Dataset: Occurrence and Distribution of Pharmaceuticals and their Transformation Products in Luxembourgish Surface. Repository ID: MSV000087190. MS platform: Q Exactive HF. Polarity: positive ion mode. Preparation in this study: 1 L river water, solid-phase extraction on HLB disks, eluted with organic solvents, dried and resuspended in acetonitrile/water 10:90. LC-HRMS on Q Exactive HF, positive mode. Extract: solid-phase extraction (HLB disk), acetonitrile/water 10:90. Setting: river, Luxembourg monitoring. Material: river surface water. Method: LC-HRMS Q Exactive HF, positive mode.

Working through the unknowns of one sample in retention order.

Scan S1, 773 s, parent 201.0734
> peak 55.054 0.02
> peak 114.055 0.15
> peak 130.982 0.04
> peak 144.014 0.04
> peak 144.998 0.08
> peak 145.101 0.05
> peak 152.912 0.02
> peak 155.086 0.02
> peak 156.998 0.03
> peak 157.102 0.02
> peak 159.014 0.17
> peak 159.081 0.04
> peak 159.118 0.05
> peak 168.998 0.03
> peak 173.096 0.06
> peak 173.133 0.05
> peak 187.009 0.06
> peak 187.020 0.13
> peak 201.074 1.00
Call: Low-mass fragments fit 155.086 C12H11+, 55.054 C4H7+. Formula: undetermined. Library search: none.

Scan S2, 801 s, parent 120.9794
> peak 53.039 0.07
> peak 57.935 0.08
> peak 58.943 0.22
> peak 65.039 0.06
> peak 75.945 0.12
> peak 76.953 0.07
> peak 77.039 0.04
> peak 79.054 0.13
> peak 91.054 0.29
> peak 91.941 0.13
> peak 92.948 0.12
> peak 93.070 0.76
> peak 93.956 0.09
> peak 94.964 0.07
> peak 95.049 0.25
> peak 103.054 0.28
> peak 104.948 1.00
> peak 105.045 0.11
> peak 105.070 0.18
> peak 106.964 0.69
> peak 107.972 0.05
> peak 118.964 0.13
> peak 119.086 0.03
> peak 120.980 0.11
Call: Reads as nickel adduct ion (NiC2H7O2+). (p = 0.88)

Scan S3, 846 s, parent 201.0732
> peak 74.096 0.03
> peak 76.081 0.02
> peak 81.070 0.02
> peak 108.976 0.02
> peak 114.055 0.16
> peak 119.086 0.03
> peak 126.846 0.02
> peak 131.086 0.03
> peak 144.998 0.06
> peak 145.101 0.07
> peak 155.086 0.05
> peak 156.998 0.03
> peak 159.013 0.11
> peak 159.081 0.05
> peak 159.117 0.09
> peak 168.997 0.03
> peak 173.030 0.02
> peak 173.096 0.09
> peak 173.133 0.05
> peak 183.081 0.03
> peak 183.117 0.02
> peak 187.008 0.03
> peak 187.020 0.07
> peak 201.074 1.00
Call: Low-mass fragments fit 155.086 C12H11+. Formula: undetermined. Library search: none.

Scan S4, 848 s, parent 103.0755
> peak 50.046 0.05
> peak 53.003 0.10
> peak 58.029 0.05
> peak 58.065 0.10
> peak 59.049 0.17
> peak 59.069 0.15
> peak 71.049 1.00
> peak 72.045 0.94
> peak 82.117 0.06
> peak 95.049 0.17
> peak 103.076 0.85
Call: C5H11O2+; most likely C5H10O2 as [M+H]+. No structure assigned.

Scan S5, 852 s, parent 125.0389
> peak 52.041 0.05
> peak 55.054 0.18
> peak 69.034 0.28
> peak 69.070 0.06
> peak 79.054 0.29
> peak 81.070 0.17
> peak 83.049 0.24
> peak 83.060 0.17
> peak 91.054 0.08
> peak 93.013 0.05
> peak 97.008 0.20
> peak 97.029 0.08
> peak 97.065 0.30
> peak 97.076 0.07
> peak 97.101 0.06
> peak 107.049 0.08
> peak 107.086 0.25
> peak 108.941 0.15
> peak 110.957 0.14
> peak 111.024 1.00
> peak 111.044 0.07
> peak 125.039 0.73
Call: Mass differences fit C2H4 to 97.008. Formula: undetermined. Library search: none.

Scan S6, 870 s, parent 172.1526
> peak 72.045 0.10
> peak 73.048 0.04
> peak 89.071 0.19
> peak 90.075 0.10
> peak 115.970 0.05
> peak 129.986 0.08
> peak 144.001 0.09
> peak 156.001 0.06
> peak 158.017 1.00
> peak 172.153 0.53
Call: Composition C9H19N2O+; not identified further. The selected precursor is its M+1 isotope peak.

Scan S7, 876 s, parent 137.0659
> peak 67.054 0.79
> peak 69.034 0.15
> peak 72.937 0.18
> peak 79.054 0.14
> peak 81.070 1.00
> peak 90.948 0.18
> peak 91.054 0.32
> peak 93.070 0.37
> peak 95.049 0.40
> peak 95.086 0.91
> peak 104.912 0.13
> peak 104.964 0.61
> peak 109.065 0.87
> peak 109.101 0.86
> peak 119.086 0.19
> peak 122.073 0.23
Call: Formula: undetermined. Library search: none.

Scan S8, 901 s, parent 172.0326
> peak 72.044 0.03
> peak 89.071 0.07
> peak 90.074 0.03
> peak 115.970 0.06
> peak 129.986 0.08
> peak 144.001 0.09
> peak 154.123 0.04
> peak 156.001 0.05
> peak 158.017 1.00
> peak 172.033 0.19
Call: Likely metal adduct ion. (p = 0.56)

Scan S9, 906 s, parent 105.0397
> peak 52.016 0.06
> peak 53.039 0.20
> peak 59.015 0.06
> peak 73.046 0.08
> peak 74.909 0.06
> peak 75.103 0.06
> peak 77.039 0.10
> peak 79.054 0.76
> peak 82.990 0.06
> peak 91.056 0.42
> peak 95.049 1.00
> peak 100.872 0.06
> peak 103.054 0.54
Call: Formula: undetermined. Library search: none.

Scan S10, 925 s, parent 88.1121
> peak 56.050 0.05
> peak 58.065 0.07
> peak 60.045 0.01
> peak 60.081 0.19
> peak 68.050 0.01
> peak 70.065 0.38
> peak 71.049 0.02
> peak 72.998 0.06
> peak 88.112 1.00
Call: C5H14N+; most likely C5H13N as [M+H]+. No structure assigned.

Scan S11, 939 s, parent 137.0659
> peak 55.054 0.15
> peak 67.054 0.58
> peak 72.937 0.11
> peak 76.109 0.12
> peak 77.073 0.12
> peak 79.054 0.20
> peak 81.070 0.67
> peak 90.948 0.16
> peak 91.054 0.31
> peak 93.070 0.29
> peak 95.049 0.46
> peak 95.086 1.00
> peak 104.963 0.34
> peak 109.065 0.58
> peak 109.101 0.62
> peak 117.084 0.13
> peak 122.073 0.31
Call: Formula: undetermined. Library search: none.

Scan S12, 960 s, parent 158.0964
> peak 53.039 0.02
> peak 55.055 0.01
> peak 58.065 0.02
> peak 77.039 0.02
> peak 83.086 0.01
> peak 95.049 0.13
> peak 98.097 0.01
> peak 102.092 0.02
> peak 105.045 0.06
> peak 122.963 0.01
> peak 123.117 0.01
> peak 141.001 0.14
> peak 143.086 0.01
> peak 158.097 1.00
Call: Low-mass fragments fit 143.086 C11H11+, 77.039 C6H5+, 53.039 C4H5+. Formula: undetermined. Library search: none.

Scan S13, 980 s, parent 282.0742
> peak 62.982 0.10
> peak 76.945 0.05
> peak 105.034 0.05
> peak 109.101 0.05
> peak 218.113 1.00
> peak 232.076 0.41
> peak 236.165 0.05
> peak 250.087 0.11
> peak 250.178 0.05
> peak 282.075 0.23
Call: Candidate ion formulas, none certain: C8H16N3O6S+ (71% of fragment height). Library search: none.

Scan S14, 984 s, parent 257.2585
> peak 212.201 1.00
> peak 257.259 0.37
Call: Likely N-[3-(dimethylamino)propyl]decanamide, CCCCCCCCCC(=O)NCCCN(C)C (C15H32N2O, [M+H]+). Class: Fatty Acyls. (p = 0.77).
Ranked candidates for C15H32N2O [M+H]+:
N-[3-(dimethylamino)propyl]decanamide, CCCCCCCCCC(=O)NCCCN(C)C, p=0.77
something else, p=0.23
Peak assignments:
212.201: C13H26NO+
257.259: C15H33N2O+ precursor

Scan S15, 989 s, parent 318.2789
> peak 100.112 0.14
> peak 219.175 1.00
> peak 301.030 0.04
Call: Composition C21H36NO+; not identified further. A better scan would help confirm this. (p = 0.97).
Peak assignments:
100.112: C6H14N+
219.175: C15H23O+

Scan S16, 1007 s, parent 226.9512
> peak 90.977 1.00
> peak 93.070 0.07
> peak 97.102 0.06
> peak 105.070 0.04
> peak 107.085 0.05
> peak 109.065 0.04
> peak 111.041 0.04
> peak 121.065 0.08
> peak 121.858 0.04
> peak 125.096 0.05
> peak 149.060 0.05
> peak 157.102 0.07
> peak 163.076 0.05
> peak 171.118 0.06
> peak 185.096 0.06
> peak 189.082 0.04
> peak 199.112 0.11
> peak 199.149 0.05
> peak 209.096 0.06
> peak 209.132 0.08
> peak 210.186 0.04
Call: Reads as salt cluster ion (C3HO4F3Na3+). (p = 0.97)

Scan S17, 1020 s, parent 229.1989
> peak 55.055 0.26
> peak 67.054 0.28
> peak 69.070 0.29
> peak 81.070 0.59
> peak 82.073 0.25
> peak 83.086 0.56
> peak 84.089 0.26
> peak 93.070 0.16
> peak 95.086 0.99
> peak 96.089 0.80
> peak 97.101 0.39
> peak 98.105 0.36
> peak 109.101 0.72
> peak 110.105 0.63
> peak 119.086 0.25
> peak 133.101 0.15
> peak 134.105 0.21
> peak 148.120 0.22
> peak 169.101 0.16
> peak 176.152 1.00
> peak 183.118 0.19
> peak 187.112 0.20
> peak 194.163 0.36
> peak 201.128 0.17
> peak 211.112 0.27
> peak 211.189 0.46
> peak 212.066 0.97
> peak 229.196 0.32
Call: Composition C13H26NO2+; not identified further. The selected precursor is its M+1 isotope peak.

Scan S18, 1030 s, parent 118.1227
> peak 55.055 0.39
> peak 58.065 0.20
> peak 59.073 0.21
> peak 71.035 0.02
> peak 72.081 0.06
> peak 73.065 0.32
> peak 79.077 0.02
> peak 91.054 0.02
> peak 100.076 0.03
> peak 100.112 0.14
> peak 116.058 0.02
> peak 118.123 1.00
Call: C6H16NO+; most likely C6H15NO as [M+H]+. No structure assigned. (p = 0.89).
Ranked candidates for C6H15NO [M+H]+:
2-(Dimethylamino)-2-methylpropan-1-ol, CN(C)C(C)(C)CO, p=0.10
4-(dimethylamino)butan-1-ol, CN(C)CCCCO, p=0.08
something else, p=0.82
Peak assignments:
55.055: C4H7+
58.065: C3H8N+
72.081: C4H10N+
73.065: C4H9O+
100.112: C6H14N+
118.123: C6H16NO+ precursor

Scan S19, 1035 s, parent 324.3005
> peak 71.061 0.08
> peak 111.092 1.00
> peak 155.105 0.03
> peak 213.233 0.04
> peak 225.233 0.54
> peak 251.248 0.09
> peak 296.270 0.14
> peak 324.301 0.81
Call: Ion formula probably C19H38N3O+. (p = 0.74).
Ranked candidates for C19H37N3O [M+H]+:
CCCCCCCCCCN1CCN2C(=O)N(CC)CCC2C1, p=0.17
something else, p=0.83
Peak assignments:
71.061: C3H7N2+
111.092: C6H11N2+
225.233: C14H29N2+
251.248: C16H31N2+
296.270: C17H34N3O+
324.301: C19H38N3O+ precursor
